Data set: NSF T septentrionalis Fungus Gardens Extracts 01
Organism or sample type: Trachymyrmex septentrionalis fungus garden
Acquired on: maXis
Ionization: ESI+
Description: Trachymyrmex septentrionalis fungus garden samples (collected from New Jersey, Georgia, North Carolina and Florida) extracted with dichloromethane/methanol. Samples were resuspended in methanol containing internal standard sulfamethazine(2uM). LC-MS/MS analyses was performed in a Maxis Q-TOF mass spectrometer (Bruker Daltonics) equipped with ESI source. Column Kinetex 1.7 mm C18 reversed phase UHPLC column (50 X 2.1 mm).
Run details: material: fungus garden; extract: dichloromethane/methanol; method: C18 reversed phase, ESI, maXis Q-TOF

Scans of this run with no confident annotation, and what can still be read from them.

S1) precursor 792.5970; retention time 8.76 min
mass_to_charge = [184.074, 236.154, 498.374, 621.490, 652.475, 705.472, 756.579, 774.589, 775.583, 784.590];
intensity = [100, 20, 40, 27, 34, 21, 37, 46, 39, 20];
Mass differences fit H2O to 774.589, 2 H2O to 756.579.

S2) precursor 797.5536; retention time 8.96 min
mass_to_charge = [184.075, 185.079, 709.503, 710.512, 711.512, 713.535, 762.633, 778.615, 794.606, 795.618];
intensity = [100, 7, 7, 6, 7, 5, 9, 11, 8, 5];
Tentatively the lipid PC 36:5;O (C44H78NO9P, [M+H]+). The selected precursor is its M+1 isotope peak. Estimated probability 0.58.

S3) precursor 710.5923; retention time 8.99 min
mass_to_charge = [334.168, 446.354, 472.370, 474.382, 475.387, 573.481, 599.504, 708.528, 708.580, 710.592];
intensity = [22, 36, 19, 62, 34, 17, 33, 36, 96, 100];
Tentative composition C42H80NO7+.

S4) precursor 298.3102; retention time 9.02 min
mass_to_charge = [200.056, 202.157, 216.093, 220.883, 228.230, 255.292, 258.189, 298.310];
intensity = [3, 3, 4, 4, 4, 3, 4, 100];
Tentative composition C19H40NO+.

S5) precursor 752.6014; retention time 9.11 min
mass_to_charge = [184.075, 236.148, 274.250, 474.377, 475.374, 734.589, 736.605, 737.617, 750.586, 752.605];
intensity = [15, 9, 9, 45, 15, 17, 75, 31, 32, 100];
Tentative composition C44H82NO8+. A better scan would help confirm this.

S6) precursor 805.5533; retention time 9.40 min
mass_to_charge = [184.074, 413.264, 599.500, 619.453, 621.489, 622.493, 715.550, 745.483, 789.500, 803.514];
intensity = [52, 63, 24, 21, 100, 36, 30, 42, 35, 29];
The ion is C44H80NNaO8P+. The selected precursor is its M+1 isotope peak.

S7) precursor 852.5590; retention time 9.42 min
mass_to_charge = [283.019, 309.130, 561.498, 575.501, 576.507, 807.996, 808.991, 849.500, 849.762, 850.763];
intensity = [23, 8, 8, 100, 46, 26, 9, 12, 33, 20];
Tentative composition C43H83NO13P+.

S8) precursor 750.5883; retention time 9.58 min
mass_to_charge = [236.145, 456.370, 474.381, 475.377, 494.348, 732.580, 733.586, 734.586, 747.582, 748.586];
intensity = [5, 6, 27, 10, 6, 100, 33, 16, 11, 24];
annotation = ["", "C26H50NO5+", "C26H52NO6+", "C30H51O4+", "C28H48NO6+", "C44H78NO7+ (H2O lost)", "C44H79NO7+•", "", "", ""]
Tentative composition C44H80NO8+. Estimated probability 0.84.
